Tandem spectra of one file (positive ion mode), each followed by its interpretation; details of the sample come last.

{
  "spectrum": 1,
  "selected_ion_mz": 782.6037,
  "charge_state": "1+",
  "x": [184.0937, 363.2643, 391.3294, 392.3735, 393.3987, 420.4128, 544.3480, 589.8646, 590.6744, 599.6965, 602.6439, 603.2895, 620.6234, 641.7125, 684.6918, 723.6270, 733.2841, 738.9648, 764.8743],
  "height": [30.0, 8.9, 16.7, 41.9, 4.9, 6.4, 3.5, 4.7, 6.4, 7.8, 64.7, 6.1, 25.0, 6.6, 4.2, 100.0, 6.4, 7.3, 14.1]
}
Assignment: Tentative composition C45H85NO7P+. Much of the strong signal is not assigned to this ion. It comes off at 3694 s.

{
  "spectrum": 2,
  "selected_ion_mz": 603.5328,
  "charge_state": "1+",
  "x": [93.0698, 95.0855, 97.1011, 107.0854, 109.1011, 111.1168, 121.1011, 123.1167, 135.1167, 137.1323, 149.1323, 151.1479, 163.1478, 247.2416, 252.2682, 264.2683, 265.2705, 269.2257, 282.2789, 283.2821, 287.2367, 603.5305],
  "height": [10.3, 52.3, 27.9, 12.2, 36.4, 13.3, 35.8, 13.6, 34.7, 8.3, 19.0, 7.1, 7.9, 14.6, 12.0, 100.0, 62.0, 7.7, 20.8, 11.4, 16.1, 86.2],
  "ann": ["C7H9+", "C7H11+", "C7H13+", "C8H11+", "C8H13+", "C8H15+", "C9H13+", "C9H15+", "C10H15+", "C10H17+", "C11H17+", "C11H19+", "C12H19+", "C18H31+", "", "", "", "C20H29+", "", "", "C20H31O+", "C39H71O4+ (precursor)"]
}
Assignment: Tentative composition C39H71O4+. This scan alone may not settle the call. Confidence 0.78. It comes off at 3697 s.

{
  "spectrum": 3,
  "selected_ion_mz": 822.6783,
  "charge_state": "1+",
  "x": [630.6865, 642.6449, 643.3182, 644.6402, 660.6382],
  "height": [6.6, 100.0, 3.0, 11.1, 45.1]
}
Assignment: The ion is C49H92NO8+. This scan alone may not settle the call. It comes off at 3698 s.

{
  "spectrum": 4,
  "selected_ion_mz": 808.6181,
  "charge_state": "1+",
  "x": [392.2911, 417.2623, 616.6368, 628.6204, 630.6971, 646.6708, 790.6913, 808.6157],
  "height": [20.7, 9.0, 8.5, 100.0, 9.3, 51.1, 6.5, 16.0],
  "ann": ["C20H43NO4P+", "", "C42H82NO+", "C39H82NO4+", "", "", "", "C47H87NO7P+ (precursor)"]
}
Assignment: Tentative composition C47H87NO7P+. This scan alone may not settle the call. Confidence 0.79. It comes off at 3699 s.

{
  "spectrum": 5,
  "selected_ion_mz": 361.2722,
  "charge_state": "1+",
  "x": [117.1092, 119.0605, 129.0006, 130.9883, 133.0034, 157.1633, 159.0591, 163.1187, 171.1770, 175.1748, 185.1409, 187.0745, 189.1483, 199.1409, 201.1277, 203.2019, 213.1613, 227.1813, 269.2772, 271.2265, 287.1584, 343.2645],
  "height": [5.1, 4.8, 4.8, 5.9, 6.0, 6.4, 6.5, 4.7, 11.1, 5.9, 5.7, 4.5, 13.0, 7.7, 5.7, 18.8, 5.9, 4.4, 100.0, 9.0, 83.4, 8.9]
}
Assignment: Tentative composition C23H37O3+. Much of the strong signal is not assigned to this ion. It comes off at 3701 s.

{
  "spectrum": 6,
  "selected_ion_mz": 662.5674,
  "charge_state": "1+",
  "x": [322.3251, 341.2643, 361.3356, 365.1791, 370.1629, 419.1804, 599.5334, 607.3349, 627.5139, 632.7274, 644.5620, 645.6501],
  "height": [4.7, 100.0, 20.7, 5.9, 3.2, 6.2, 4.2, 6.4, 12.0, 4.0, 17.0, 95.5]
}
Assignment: The ion is C41H76NO5+. This scan alone may not settle the call. Much of the strong signal is not assigned to this ion. It comes off at 3708 s.

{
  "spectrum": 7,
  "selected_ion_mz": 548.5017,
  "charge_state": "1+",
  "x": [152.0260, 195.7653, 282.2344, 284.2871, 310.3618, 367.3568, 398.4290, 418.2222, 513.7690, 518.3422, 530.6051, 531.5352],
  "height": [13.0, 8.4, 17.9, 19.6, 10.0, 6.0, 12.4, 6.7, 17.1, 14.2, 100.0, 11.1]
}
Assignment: Tentative composition C35H66NO3+. This scan alone may not settle the call. It comes off at 3717 s.

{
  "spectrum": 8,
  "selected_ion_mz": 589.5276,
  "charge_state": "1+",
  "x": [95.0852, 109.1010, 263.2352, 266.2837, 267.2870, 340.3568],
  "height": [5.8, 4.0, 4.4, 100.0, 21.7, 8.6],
  "ann": ["C7H11+", "C8H13+", "C18H31O+", "C18H36N+", "", "C22H46NO+"]
}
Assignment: Tentative composition C37H69N2O3+. This ion alone may not settle the call. Confidence 0.50. It comes off at 3721 s.

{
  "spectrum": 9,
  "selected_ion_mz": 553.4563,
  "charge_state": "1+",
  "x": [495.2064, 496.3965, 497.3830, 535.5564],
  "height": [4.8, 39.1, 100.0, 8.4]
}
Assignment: Tentative composition C35H62NaO3+. This ion alone may not settle the call. It comes off at 3729 s.

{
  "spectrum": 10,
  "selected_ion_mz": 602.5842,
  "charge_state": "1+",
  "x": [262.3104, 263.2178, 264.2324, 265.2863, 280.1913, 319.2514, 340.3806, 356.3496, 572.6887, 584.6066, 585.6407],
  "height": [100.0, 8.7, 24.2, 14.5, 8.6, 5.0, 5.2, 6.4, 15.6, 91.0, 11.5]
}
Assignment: The ion is C40H76NO2+. This scan alone may not settle the call. Much of the strong signal is not assigned to this ion. It comes off at 3730 s.

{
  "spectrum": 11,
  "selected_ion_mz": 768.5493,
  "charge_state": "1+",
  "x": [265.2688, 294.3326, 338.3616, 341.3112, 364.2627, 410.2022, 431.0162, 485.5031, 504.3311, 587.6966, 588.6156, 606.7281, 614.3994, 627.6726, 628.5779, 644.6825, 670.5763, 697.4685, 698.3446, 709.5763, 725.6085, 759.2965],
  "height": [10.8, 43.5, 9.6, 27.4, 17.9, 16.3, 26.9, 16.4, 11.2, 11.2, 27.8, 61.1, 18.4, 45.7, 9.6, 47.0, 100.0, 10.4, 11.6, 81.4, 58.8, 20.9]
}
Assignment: Tentative composition C43H79NO8P+. It comes off at 3740 s.

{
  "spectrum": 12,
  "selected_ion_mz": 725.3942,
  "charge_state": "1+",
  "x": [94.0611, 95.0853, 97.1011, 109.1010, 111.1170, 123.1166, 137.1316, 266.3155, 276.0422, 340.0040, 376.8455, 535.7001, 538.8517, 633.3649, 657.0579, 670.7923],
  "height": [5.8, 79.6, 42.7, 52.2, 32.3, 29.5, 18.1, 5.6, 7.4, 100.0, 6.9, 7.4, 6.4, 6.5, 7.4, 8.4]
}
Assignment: Small ions: 137.1316 C10H17+, 123.1166 C9H15+, 111.1170 C8H15+, 109.1010 C8H13+, 97.1011 C7H13+, 95.0853 C7H11+. It comes off at 3741 s.

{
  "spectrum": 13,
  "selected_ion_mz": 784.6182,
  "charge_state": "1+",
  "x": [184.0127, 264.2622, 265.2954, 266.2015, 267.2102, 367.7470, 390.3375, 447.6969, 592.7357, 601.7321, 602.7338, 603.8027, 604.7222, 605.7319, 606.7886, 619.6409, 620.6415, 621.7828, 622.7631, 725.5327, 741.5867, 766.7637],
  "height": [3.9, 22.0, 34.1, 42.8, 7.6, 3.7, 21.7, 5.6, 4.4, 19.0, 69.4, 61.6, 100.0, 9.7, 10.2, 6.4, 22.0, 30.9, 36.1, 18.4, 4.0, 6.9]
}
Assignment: The ion is C45H87NO7P+. This scan alone may not settle the call. Much of the strong signal is not assigned to this ion. It comes off at 3746 s.

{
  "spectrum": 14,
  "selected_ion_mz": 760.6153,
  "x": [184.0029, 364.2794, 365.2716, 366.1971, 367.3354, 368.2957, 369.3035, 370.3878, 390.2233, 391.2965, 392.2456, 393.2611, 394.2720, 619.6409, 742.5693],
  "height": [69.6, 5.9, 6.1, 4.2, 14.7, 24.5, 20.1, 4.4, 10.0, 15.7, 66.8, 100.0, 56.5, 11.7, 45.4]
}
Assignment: Tentative composition C43H87NO7P+. This scan alone may not settle the call. It comes off at 3749 s.

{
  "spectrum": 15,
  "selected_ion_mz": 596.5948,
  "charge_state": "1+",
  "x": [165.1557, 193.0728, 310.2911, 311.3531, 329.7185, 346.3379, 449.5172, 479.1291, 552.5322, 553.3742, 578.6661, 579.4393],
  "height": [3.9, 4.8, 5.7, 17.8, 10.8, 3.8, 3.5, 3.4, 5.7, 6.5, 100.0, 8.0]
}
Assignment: The ion is C38H78NO3+. This scan alone may not settle the call. Much of the strong signal is not assigned to this ion. It comes off at 3751 s.

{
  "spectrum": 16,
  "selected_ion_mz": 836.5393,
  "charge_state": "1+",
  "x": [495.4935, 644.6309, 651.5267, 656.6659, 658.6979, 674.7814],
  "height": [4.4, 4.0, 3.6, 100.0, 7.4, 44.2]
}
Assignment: Tentative composition C46H79NO10P+. This scan alone may not settle the call. It comes off at 3753 s.

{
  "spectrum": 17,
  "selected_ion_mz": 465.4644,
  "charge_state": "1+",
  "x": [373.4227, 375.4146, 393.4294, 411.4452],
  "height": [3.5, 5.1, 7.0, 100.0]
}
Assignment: Tentative composition C31H61O2+. This ion alone may not settle the call. Much of the strong signal is not assigned to this ion. It comes off at 3755 s.

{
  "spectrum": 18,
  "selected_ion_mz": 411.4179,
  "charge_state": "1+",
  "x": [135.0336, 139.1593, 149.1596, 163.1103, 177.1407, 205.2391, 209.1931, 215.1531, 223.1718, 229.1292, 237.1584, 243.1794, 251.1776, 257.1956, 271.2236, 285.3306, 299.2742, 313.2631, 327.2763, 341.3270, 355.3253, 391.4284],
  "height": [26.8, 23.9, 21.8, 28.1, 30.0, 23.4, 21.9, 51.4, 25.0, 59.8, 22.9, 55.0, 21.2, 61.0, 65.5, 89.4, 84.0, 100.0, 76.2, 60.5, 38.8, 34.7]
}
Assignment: Tentative composition C27H55O2+. This scan alone may not settle the call. Much of the strong signal is not assigned to this ion. It comes off at 3760 s.

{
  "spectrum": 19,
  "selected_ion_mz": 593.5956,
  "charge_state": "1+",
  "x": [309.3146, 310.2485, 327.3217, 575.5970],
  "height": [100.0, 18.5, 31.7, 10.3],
  "ann": ["C21H41O+", "", "", ""]
}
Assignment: Tentative composition C38H77N2O2+. Confidence 0.59. It comes off at 3761 s.
Chance of each structure for C38H76N2O2 [M+H]+: 0.30 CCCCCCCCCCCCCCCCCC(=O)NCCNC(=O)CCCCCCCCCCCCCCCCC; 0.70 none of these

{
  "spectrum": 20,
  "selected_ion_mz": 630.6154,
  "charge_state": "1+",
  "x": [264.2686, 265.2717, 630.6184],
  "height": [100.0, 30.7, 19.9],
  "ann": ["C18H34N+", "", "C42H80NO2+ (precursor)"]
}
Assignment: Ion C42H80NO2+, likely [M+H-H2O]+ of C42H81NO3; structure open. Confidence 0.84. It comes off at 3773 s.

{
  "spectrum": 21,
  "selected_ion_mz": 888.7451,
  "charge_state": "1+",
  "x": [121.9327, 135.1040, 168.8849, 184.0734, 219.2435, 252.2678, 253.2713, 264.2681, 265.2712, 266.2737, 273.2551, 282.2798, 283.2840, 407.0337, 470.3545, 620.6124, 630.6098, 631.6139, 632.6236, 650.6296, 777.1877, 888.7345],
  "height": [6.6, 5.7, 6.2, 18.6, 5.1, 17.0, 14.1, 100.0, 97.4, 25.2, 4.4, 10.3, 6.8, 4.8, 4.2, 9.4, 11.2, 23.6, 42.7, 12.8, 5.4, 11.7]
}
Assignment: Tentatively the lipid HexCer 45:0;O4 (C51H101NO10, [M+H]+). It comes off at 3774 s.

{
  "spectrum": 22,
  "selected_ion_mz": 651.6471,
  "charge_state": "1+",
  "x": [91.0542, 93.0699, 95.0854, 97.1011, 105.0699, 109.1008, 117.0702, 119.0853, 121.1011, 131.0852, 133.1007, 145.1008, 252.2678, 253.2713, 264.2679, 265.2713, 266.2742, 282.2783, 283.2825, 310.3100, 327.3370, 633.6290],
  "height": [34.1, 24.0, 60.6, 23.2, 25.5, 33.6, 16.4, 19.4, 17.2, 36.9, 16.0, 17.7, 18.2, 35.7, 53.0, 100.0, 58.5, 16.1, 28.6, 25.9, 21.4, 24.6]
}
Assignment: Small ions: 145.1008 C11H13+, 133.1007 C10H13+, 131.0852 C10H11+, 121.1011 C9H13+, 119.0853 C9H11+, 117.0702 C9H9+, 109.1008 C8H13+, 105.0699 C8H9+, 97.1011 C7H13+, 95.0854 C7H11+, 93.0699 C7H9+, 91.0542 C7H7+. It comes off at 3783 s.

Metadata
Source: Mus musculus
Mass spectrometer: LTQ Orbitrap Velos
Study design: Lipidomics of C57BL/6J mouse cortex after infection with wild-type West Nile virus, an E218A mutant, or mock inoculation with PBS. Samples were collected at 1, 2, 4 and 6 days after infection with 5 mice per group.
Time: 1 days
Material: brain cortex
Extract: MPLEx chloroform/methanol, lipid phase
Method: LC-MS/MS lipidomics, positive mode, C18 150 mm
Strain: C57BL/6J
Treatment: mock (PBS)
Data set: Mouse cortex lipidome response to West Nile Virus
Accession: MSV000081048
